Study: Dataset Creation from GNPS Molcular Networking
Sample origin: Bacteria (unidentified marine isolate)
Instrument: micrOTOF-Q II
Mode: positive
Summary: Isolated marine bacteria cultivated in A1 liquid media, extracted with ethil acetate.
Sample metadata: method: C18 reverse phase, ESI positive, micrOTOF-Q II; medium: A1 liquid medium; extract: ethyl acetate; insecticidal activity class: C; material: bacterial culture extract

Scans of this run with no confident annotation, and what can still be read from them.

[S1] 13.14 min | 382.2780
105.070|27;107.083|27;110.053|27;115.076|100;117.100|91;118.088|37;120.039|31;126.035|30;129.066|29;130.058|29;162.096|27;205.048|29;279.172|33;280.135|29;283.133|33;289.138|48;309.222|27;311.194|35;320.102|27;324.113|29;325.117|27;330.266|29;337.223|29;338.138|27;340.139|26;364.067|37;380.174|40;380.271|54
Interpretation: Low-mass fragments fit 117.100 C5H13N2O+.

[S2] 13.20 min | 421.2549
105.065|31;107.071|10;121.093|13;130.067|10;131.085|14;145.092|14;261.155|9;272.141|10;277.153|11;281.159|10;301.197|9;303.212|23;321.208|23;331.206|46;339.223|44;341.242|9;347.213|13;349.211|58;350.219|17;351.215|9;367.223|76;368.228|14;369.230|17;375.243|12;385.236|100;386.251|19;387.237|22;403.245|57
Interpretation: Tentative formulas, best first: C19H37N2O8+ (76% of fragment height). If right, neutral C19H36N2O8, [M+H]+. Under C19H37N2O8+: fragments: 403.245 C19H35N2O7+, 385.236 C19H33N2O6+, 367.223 C19H31N2O5+, 349.211 C19H29N2O4+, 347.213 C16H31N2O6+, 341.242 C18H33N2O4+, 331.206 C17H31O6+, 303.212 C16H31O5+, 301.197 C16H29O5+, 281.159 C12H25O7+, 131.085 C10H11+, 105.065 C3H9N2O2+. Losses from the precursor: H2O to 403.245, 3 H2O to 367.223.

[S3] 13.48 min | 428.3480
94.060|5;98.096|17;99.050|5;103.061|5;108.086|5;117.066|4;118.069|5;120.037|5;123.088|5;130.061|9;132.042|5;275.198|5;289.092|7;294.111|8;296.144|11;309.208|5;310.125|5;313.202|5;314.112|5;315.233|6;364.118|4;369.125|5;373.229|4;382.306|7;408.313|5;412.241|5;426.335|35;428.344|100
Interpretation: Losses from the precursor: C2H6O to 382.306. Low-mass fragments fit 98.096 C6H12N+.

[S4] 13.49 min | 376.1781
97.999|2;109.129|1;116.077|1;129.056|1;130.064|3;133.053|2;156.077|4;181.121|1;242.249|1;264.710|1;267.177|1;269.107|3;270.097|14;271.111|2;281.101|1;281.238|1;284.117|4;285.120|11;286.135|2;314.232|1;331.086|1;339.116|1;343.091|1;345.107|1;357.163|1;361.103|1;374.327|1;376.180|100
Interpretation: Tentative formulas, best first: C20H27ClN3O2+ (76% of fragment height).

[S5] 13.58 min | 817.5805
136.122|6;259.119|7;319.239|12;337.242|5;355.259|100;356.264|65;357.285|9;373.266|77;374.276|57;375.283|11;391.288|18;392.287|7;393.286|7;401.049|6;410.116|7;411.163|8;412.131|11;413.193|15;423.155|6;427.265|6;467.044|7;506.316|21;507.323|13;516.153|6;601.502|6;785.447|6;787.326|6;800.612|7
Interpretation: Ion formula probably C48H81O10+.
Peak formulas, by exact mass: 601.502 C35H69O7+ | 507.323 C29H47O7+ | 413.193 C24H29O6+ | 411.163 C20H27O9+ | 393.286 C20H41O7+ | 355.259 C24H35O2+ | 319.239 C24H31+ | 259.119 C12H19O6+

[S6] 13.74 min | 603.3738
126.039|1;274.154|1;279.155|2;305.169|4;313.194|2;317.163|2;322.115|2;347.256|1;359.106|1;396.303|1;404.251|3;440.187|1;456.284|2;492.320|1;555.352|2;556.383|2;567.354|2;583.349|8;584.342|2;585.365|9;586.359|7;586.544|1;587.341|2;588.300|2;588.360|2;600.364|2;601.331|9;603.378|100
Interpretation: Losses from the precursor: 2 H2O to 567.354.

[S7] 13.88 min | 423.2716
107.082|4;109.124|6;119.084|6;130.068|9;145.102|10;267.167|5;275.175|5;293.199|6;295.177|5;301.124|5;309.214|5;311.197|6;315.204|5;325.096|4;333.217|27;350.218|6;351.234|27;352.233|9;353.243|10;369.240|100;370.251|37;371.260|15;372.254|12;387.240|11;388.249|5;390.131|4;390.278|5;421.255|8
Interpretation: Ion formula probably C24H39O6+. Likely class: Steroids and steroid derivatives.
Structure candidates for C24H38O6 [M+H]+, most likely first: CC(CCC(=O)O)C1CCC2C3C(O)CC4CC(O)CCC4(C)C3C(=O)C(O)C12C 0.15 | CC(CCC(=O)O)C1CCC2C3C(=O)C(O)C4CC(O)CCC4(C)C3CC(O)C12C 0.06 | something else 0.79
Peak formulas, by exact mass: 369.240 C24H33O3+ loss of 3 H2O | 351.234 C24H31O2+ loss of H8O4 | 333.217 C24H29O+ loss of H10O5 | 311.197 C21H27O2+ loss of C3H12O4 | 275.175 C21H23+ loss of C3H16O6 | 145.102 C11H13+ | 119.084 C9H11+

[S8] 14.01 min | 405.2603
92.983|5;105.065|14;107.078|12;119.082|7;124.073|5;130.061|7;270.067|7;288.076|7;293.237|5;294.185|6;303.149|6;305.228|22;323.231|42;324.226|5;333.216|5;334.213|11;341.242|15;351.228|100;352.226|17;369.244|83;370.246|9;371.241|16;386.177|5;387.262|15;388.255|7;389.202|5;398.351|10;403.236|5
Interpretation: Likely formula C24H36O5 ([M+H]+, ion C24H37O5+). This scan alone may not settle the call.
Structure candidates for C24H36O5 [M+H]+, most likely first: 3alpha-Hydroxy-1,7-dioxo-5beta-cholan-24-oic Acid, CC(CCC(=O)O)C1CCC2C3C(=O)CC4CC(O)CC(=O)C4(C)C3CCC12C 0.04 | 7beta-hydroxy-3,12-dioxo-5beta-cholan-24-oate, CC(CCC(=O)O)C1CCC2C3C(O)CC4CC(=O)CCC4(C)C3CC(=O)C12C 0.03 | 2beta,3beta-Dihydroxy-6-oxo-5alpha-chol-7-en-24-oic acid, CC(CCC(=O)O)C1CCC2C3=CC(=O)C4CC(O)C(O)CC4(C)C3CCC21C 0.03 | 3alpha-Hydroxy-11,12-dioxo-5beta-cholan-24-oic Acid, CC(CCC(=O)O)C1CCC2C3CCC4CC(O)CCC4(C)C3C(=O)C(=O)C12C 0.03 | 3a-7,12-diketo-cholanic-acid, CC(CCC(=O)O)C1CCC2C3C(=O)CC4CC(O)CCC4(C)C3CC(=O)C12C 0.03 | something else 0.84
Peak formulas, by exact mass: 369.244 C24H33O3+ loss of 2 H2O | 351.228 C24H31O2+ loss of 3 H2O | 333.216 C24H29O+ loss of H8O4 | 92.983 CHO5+

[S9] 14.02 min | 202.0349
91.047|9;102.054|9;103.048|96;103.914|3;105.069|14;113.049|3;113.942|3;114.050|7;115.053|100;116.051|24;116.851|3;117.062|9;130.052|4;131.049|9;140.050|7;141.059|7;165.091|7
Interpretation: Unknown.

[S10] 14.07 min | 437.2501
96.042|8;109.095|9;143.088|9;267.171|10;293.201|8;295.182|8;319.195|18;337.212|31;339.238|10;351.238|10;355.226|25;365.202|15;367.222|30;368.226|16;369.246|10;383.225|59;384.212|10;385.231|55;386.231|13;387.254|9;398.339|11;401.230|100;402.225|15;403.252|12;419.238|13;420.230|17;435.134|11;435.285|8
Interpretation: Losses from the precursor: H2O to 419.238, 2 H2O to 401.230.

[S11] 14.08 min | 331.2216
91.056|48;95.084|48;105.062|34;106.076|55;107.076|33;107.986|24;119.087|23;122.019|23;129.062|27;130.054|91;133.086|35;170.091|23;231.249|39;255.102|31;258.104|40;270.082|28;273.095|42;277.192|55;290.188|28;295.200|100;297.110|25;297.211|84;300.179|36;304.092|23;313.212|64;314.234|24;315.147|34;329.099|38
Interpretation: Losses from the precursor: CH5N to 300.179, 2 H2O to 295.200.

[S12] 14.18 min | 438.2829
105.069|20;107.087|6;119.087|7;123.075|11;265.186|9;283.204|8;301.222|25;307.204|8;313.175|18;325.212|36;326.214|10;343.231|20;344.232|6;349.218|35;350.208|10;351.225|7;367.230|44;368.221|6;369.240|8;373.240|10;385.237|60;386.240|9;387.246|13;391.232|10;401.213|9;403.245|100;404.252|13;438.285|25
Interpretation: Ion formula probably C24H40NO6+.
Peak formulas, by exact mass: 438.285 C24H40NO6+ precursor | 403.245 C24H35O5+ loss of H2O + NH3 | 385.237 C24H33O4+ loss of 2 H2O + NH3 | 368.221 C23H30NO3+ loss of CH10O3 | 350.208 C23H28NO2+ loss of CH12O4 | 349.218 C24H29O2+ loss of H11NO4 | 325.212 C22H29O2+ loss of C2H11NO4 | 307.204 C22H27O+ loss of C2H13NO5 | 105.069 C8H9+

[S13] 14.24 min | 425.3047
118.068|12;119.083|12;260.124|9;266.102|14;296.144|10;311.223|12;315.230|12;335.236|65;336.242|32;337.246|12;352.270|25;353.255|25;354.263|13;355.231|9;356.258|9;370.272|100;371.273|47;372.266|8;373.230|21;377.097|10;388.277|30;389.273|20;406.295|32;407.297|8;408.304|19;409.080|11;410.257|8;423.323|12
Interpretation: Tentative formulas, best first: C21H46O6P+ (59% of fragment height). If right, neutral C21H45O6P, [M+H]+.

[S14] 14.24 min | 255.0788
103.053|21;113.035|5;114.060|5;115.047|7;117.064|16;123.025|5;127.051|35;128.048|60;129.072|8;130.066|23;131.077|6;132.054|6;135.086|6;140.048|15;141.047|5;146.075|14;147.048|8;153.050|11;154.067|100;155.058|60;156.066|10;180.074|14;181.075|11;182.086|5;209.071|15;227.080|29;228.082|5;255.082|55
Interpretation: Tentative formulas, best first: C11H15N2O3S+ (77% of fragment height). If right, neutral C11H14N2O3S, [M+H]+. Under C11H15N2O3S+: assigned ions: 209.071 C10H13N2OS+, 156.066 C7H10NO3+, 155.058 C10H7N2+, 154.067 C8H12NS+, 147.048 C6H11O2S+, 141.047 C6H9N2S+, 140.048 C10H6N+, 129.072 C7H13S+, 128.048 C9H6N+, 127.051 C5H7N2O2+, 123.025 C7H7S+, 117.064 C4H9N2O2+, 113.035 C4H5N2O2+, 103.053 C8H7+. Losses from the precursor: CH2O2 to 209.071.

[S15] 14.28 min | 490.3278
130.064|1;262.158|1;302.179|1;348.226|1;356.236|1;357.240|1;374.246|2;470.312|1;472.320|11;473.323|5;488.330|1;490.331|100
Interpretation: Tentative formulas, best first: C25H49NO6P+ (82% of fragment height); C27H44N3O5+ (87% of fragment height). If right, neutral C25H48NO6P, [M+H]+. Under C25H49NO6P+: fragments: 472.320 C25H47NO5P+, 374.246 C19H37NO4P+, 356.236 C19H35NO3P+, 348.226 C17H35NO4P+, 130.064 C9H8N+.
